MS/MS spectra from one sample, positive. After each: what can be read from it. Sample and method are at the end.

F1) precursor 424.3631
57.0695, 83 [C4H9+] | 71.0851, 183 [C5H11+] | 85.1006, 199 [C6H13+] | 89.0592, 1000 | 97.1005, 44 [C7H13+] | 107.0697, 90 [C4H11O3+] | 130.0858, 59 | 133.0854, 889 | 151.0958, 103 [C6H15O4+] | 177.1115, 174 | 195.1223, 59 [C8H19O5+] | 239.1480, 301 [C10H23O6+] | 257.2469, 40 | 407.3349, 59 [C22H47O6+]
Likely Laureth-5, CCCCCCCCCCCCOCCOCCOCCOCCOCCO or a close isomer (C22H46O6, [M+NH4]+). It comes off at 654 s.
Chance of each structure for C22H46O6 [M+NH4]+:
  Laureth-5, CCCCCCCCCCCCOCCOCCOCCOCCOCCO 0.81
  none of these 0.19

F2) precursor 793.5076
201.1110, 13 [C10H17O4+] | 313.2364, 86 [C18H33O4+] | 314.2375, 14 | 323.0843, 20 | 367.1099, 16 | 369.1496, 15 [C16H26NaO8+] | 481.2745, 250 [C24H42NaO8+] | 482.2799, 63 | 487.3527, 13 | 535.3209, 142 [C28H48NaO8+] | 536.3266, 37 | 681.3777, 64 [C34H58NaO12+] | 682.3745, 21 | 793.5029, 1000 [C42H74NaO12+ precursor]
Best ion formula, uncertain: C42H74NaO12+. It comes off at 685 s.
Chance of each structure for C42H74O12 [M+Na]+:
  CCCCC(CC)COC(=O)CCCCC(=O)OCC(C)COC(=O)CCCCC(=O)OCC(C)COC(=O)CCCCC(=O)OCC(CC)CCCC (in silico) 0.11
  none of these 0.89

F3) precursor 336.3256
81.0691, 132 [C6H9+] | 83.0850, 202 [C6H11+] | 95.0849, 262 [C7H11+] | 97.1005, 164 [C7H13+] | 109.1005, 203 [C8H13+] | 114.0910, 111 [C6H12NO+] | 123.1163, 169 [C9H15+] | 135.1162, 103 [C10H15+] | 137.1322, 116 [C10H17+] | 161.1322, 106 [C12H17+] | 163.1475, 120 [C12H19+] | 301.2874, 628 [C22H37+] | 319.2980, 1000 [C22H39O+] | 336.3243, 785 [C22H42NO+ precursor]
The ion is C22H42NO+. It comes off at 665 s.

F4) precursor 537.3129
71.0851, 79 [C5H11+] | 327.0773, 320 [C18H16O4P+] | 328.0805, 60 | 397.1553, 760 [C23H26O4P+] | 398.1586, 199 | 467.2333, 1000 [C28H36O4P+] | 468.2366, 334 | 469.2395, 26 | 537.3112, 473 [C33H46O4P+ precursor]
Tentatively tris[4-(2-methylbutan-2-yl)phenyl] phosphate, CCC(C)(C)c1ccc(OP(=O)(Oc2ccc(C(C)(C)CC)cc2)Oc2ccc(C(C)(C)CC)cc2)cc1 or a related isomer (C33H45O4P, [M+H]+). It comes off at 701 s.
Chance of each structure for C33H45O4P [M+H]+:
  tris[4-(2-methylbutan-2-yl)phenyl] phosphate, CCC(C)(C)c1ccc(OP(=O)(Oc2ccc(C(C)(C)CC)cc2)Oc2ccc(C(C)(C)CC)cc2)cc1 0.42
  tris[2-(2-methylbutan-2-yl)phenyl] phosphate, CCC(C)(C)c1ccccc1OP(=O)(Oc1ccccc1C(C)(C)CC)Oc1ccccc1C(C)(C)CC 0.10
  none of these 0.48

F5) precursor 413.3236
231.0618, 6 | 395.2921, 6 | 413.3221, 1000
The ion is C22H46NaO5+. This ion alone may not settle the call. It comes off at 641 s.

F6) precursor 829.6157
78.0356, 25 | 93.0690, 25 | 195.0983, 77 [C9H16NaO3+] | 198.9730, 70 | 209.8314, 26 | 229.1412, 44 | 321.2388, 242 [C18H34NaO3+] | 337.2707, 70 [C19H38NaO3+] | 439.2742, 25 | 530.7979, 23 | 531.3635, 1000 | 657.5044, 291 | 789.5386, 24 | 829.6122, 661 [C48H86NaO9+ precursor]
Best ion formula, uncertain: C48H86NaO9+. It comes off at 710 s.

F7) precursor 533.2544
461.2299, 16 | 489.2660, 14 | 505.2594, 35 [C32H33N4O2+] | 506.2635, 13 | 515.2422, 655 [C33H31N4O2+] | 516.2452, 249 | 517.2497, 14 | 518.2287, 15 | 533.2524, 1000 [C33H33N4O3+ precursor]
Best ion formula, uncertain: C33H33N4O3+. It comes off at 647 s.

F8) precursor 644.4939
57.0698, 50 [C4H9+] | 71.0850, 132 [C5H11+] | 73.0645, 49 [C4H9O+] | 85.1007, 144 [C6H13+] | 87.0438, 72 [C4H7O2+] | 89.0591, 1000 [C4H9O2+] | 95.0855, 27 | 97.1008, 41 [C7H13+] | 107.0698, 71 [C4H11O3+] | 117.0906, 95 [C6H13O2+] | 130.0857, 71 | 131.0698, 40 | 133.0853, 865 [C6H13O3+] | 177.1112, 188 [C8H17O4+]
Tentatively CCCCCCCCCCCCOCCOCCOCCOCCOCCOCCOCCOCCOCCOCCO or a related isomer (C32H66O11, [M+NH4]+). It comes off at 664 s.
Chance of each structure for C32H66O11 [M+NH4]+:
  CCCCCCCCCCCCOCCOCCOCCOCCOCCOCCOCCOCCOCCOCCO 0.52
  none of these 0.48

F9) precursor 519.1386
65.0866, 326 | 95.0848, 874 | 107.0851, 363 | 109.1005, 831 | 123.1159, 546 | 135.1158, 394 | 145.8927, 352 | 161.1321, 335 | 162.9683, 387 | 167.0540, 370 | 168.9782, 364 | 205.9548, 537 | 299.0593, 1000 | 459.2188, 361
Reads as siloxane background ion. A better scan would help confirm this. It comes off at 640 s.

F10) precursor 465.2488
89.0594, 32 | 227.1987, 28 | 385.2908, 1000 [C20H42NaO5+] | 447.2360, 32
Best ion formula, uncertain: C20H42NaO8S+. It comes off at 649 s.

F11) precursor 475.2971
71.0852, 49 [C5H11+] | 189.0305, 23 | 265.0618, 321 [C13H14O4P+] | 266.0652, 60 | 335.1398, 1000 [C18H24O4P+] | 336.1431, 309 | 405.2178, 907 [C23H34O4P+] | 406.2211, 374
Best ion formula, uncertain: C28H44O4P+. Likely class: Organic phosphoric acids and derivatives. It comes off at 674 s.

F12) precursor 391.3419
57.0696, 134 [C4H9+] | 71.0852, 277 [C5H11+] | 83.0850, 203 [C6H11+] | 85.1005, 181 [C6H13+] | 89.0591, 816 | 95.0846, 117 [C7H11+] | 109.1003, 123 [C8H13+] | 123.1157, 126 [C9H15+] | 133.0852, 473 | 149.0232, 232 | 195.1227, 215 [C8H19O5+] | 251.0456, 1000 | 321.1225, 485 | 383.9973, 127
Ion C22H47O5+, likely [M+H]+ of C22H46O5; structure open. It comes off at 644 s.
Chance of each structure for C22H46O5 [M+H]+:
  2-[2-[2-(2-tetradecoxyethoxy)ethoxy]ethoxy]ethanol, CCCCCCCCCCCCCCOCCOCCOCCOCCO 0.44
  none of these 0.56

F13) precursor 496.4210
57.0699, 47 [C4H9+] | 71.0851, 73 [C5H11+] | 85.1008, 87 [C6H13+] | 87.0435, 34 | 89.0592, 1000 | 107.0697, 68 [C4H11O3+] | 130.0855, 54 | 133.0854, 1000 | 151.0956, 60 [C6H15O4+] | 177.1113, 265 | 184.0736, 55 | 195.1223, 55 [C8H19O5+] | 239.1483, 99 [C10H23O6+] | 283.1741, 297 [C12H27O7+]
Ion C26H58NO7+, likely [M+NH4]+ of C26H54O7; structure open. It comes off at 642 s.
Chance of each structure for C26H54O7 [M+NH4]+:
  3,6,9,12,15,18-Hexaoxadotriacontan-1-ol, CCCCCCCCCCCCCCOCCOCCOCCOCCOCCOCCO 0.30
  CCCCCCCCCCCCC(C)OCCOCCOCCOCCOCCOCCO (in silico) 0.07
  none of these 0.63

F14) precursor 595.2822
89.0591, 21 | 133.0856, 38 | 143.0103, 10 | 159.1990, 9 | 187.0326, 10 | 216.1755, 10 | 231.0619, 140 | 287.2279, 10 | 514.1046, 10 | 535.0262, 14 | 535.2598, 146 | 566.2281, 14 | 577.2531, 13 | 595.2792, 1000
Best ion formula, uncertain: C35H37N4O5+. What was isolated is the M+2 isotope of that ion. It comes off at 642 s.

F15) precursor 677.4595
189.1114, 34 [C9H17O4+] | 195.0986, 156 [C9H16NaO3+] | 211.0932, 193 [C9H16NaO4+] | 227.1269, 90 [C12H19O4+] | 249.1071, 35 | 421.2178, 416 [C21H34NaO7+] | 422.2213, 34 | 467.3708, 106 [C28H51O5+] | 483.3650, 50 | 489.3528, 460 [C28H50NaO5+] | 490.3569, 56 | 505.3473, 410 [C28H50NaO6+] | 506.3517, 43 | 677.4562, 1000 [C37H66NaO9+ precursor]
Best ion formula, uncertain: C37H66NaO9+. It comes off at 680 s.

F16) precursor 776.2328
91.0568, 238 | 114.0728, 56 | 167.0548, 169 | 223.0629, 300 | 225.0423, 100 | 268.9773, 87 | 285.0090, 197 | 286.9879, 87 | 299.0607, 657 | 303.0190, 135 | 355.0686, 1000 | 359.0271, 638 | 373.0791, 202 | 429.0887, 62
Reads as siloxane background ion. It comes off at 703 s.

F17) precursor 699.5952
57.0701, 66 [C4H9+] | 71.0851, 194 [C5H11+] | 73.0280, 115 [C3H5O2+] | 77.0050, 66 [C2H5OS+] | 83.0850, 68 [C6H11+] | 85.1007, 232 [C6H13+] | 97.1008, 80 [C7H13+] | 104.9999, 1000 [C3H5O2S+] | 111.1170, 54 [C8H15+] | 119.0853, 36 | 123.0105, 73 [C3H7O3S+] | 177.0214, 51 [C6H9O4S+] | 311.2942, 43 [C20H39O2+] | 312.2971, 52
Best ion formula, uncertain: C42H83O5S+. Likely class: Carboxylic acids and derivatives. It comes off at 669 s.

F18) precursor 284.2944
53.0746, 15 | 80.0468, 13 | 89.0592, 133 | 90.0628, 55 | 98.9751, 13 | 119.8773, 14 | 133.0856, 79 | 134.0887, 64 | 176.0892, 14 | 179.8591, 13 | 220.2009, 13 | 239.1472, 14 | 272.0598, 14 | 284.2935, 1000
The ion is C18H38NO+. A better scan would help confirm this. It comes off at 666 s.

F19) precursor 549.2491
71.0851, 19 [C5H11+] | 81.0694, 25 [C6H9+] | 85.1006, 23 [C6H13+] | 95.0848, 41 [C7H11+] | 109.1006, 30 [C8H13+] | 121.1004, 26 [C9H13+] | 135.1165, 21 [C10H15+] | 476.2182, 248 | 477.2644, 45 [C31H33N4O+] | 489.2258, 23 [C31H29N4O2+] | 503.2422, 235 [C32H31N4O2+] | 505.2567, 26 [C32H33N4O2+] | 521.2523, 410 [C32H33N4O3+] | 549.2467, 1000 [C33H33N4O4+ precursor]
Best ion formula, uncertain: C33H33N4O4+. It comes off at 652 s.
Chance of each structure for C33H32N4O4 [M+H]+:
  C=CC1=C(C)c2cc3[nH]c(c4c5[nH]c(cc6nc(cc1n2)C(C)=C6CC)c(C)c5C(=O)OC4=O)C(CCC=O)C3C (in silico) 0.08
  C=Cc1c(C)c2cc3[nH]c(cc4nc(cc5nc(cc1[nH]2)C(C)=C5CCC(=O)O)C(CC(=O)O)=C4C)c(C)c3C=C 0.06
  none of these 0.86

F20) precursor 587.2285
481.2007, 13 | 482.2069, 30 | 483.2158, 81 | 484.2230, 38 | 496.1865, 11 | 499.2076, 11 | 500.2180, 20 | 511.2112, 140 [C33H27N4O2+] | 512.2153, 32 | 527.2054, 134 [C33H27N4O3+] | 528.2095, 45 | 543.2367, 188 [C34H31N4O3+] | 544.2395, 53 | 587.2267, 1000 [C35H31N4O5+ precursor]
Best ion formula, uncertain: C35H31N4O5+. A better scan would help confirm this. It comes off at 649 s.
Chance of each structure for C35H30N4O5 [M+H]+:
  C=CC1=C(C)c2cc3[nH]c(c(C=CC(=O)O)c3C)c3c4nc(cc5[nH]c(cc1n2)c(C)c5C=C)C(C)=C4C(=O)C3C(=O)OC 0.27
  none of these 0.73

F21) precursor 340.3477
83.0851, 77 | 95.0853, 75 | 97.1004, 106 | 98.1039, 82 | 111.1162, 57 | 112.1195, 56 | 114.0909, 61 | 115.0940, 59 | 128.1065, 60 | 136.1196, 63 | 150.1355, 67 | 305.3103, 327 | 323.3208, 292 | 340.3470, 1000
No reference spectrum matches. Formula: undetermined. Mass differences fit NH3 to 323.3208, H2O + NH3 to 305.3103. By mass alone: 128.1065 C7H14NO+, 114.0909 C6H12NO+, 111.1162 C8H15+, 97.1004 C7H13+, 95.0853 C7H11+, 83.0851 C6H11+. It comes off at 691 s.

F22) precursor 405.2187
71.0851, 70 [C5H11+] | 265.0616, 826 [C13H14O4P+] | 266.0650, 68 | 335.1396, 1000 [C18H24O4P+] | 336.1430, 126 | 405.2175, 331 [C23H34O4P+ precursor]
Ion C23H34O4P+, likely [M+H]+ of C23H33O4P; structure open. It comes off at 674 s.
Chance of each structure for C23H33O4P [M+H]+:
  CCC(C)(C)c1ccc(OP(=O)(OC)Oc2ccc(C(C)(C)CC)cc2)cc1 (in silico) 0.17
  none of these 0.83

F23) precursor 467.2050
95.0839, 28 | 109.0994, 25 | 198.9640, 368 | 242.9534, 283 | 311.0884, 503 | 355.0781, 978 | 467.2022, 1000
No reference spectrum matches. Tentative formulas, best first: C19H35N2O9S+, score 0.48. It comes off at 643 s.

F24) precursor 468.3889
57.0695, 87 [C4H9+] | 71.0851, 174 [C5H11+] | 85.1006, 175 [C6H13+] | 89.0591, 1000 | 107.0696, 95 [C4H11O3+] | 117.0906, 47 [C6H13O2+] | 130.0858, 68 | 133.0853, 890 | 177.1115, 230 | 195.1221, 53 [C8H19O5+] | 239.1481, 56 [C10H23O6+] | 283.1740, 158 [C12H27O7+] | 328.0800, 91 | 398.1585, 85
Ion C24H54NO7+, likely [M+NH4]+ of C24H50O7; structure open. It comes off at 658 s.
Chance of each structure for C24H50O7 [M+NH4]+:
  Hexaethylene glycol monododecyl ether, CCCCCCCCCCCCOCCOCCOCCOCCOCCOCCO 0.38
  CCCCCCCCCCC(C)OCCOCCOCCOCCOCCOCCO (in silico) 0.05
  none of these 0.57

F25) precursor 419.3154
53.0405, 42 | 57.0702, 80 [C4H9+] | 66.9976, 38 | 70.0983, 42 | 71.0850, 397 [C5H11+] | 85.1006, 260 [C6H13+] | 105.8739, 39 | 149.0227, 1000 [C8H5O3+] | 167.0343, 71 | 264.8873, 39 | 273.9799, 40 | 294.9615, 40 | 309.3544, 38 | 410.7380, 42
Likely Diisononyl phthalate, CC(C)CCCCCCOC(=O)c1ccccc1C(=O)OCCCCCCC(C)C or a close isomer (C26H42O4, [M+H]+). A better scan would help confirm this. It comes off at 693 s.
Chance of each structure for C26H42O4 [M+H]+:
  Diisononyl phthalate, CC(C)CCCCCCOC(=O)c1ccccc1C(=O)OCCCCCCC(C)C 0.40
  Dinonyl phthalate, CCCCCCCCCOC(=O)c1ccccc1C(=O)OCCCCCCCCC 0.07
  2-(16-methylheptadecoxycarbonyl)benzoic acid, CC(C)CCCCCCCCCCCCCCCOC(=O)c1ccccc1C(=O)O 0.05
  Octyl decyl phthalate, CCCCCCCCCCOC(=O)c1ccccc1C(=O)OCCCCCCCC 0.04
  2-(15-methylheptadecoxycarbonyl)benzoic acid, CCC(C)CCCCCCCCCCCCCCOC(=O)c1ccccc1C(=O)O 0.04
  none of these 0.40

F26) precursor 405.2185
71.0850, 56 [C5H11+] | 265.0612, 753 [C13H14O4P+] | 335.1391, 1000 [C18H24O4P+] | 405.2164, 369 [C23H34O4P+ precursor]
Ion C23H34O4P+, likely [M+H]+ of C23H33O4P; structure open. Likely class: Organic phosphoric acids and derivatives. It comes off at 638 s.
Chance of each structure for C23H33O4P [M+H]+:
  CCC(C)(C)c1ccc(OP(=O)(OC)Oc2ccc(C(C)(C)CC)cc2)cc1 (in silico) 0.17
  none of these 0.83

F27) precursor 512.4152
57.0695, 87 [C4H9+] | 71.0851, 161 [C5H11+] | 73.0643, 47 [C4H9O+] | 85.1006, 165 [C6H13+] | 89.0591, 1000 [C4H9O2+] | 97.1004, 44 [C7H13+] | 99.1161, 46 [C7H15+] | 107.0697, 94 [C4H11O3+] | 117.0905, 60 [C6H13O2+] | 130.0856, 62 | 133.0853, 919 [C6H13O3+] | 177.1114, 243 [C8H17O4+] | 257.2469, 47 [C16H33O2+] | 327.2003, 61 [C14H31O8+]
Tentatively Dodecylheptaglycol, CCCCCCCCCCCCOCCOCCOCCOCCOCCOCCOCCO or a related isomer (C26H54O8, [M+NH4]+). It comes off at 660 s.
Chance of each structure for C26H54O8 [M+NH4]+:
  Dodecylheptaglycol, CCCCCCCCCCCCOCCOCCOCCOCCOCCOCCOCCO 0.69
  none of these 0.31

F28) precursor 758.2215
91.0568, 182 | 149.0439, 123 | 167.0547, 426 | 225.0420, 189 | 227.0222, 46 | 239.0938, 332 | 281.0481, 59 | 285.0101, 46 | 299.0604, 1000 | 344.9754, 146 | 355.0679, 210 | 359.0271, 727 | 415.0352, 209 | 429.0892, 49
Reads as siloxane background ion. It comes off at 709 s.

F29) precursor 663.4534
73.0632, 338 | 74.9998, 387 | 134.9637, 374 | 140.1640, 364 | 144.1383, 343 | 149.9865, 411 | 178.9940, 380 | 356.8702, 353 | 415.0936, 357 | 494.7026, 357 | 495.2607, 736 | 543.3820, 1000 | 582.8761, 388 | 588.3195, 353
The ion is C42H64O4P+. A better scan would help confirm this. It comes off at 661 s.

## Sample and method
Source given for the study: environmental samples
MS platform: LTQ Orbitrap Elite
Sample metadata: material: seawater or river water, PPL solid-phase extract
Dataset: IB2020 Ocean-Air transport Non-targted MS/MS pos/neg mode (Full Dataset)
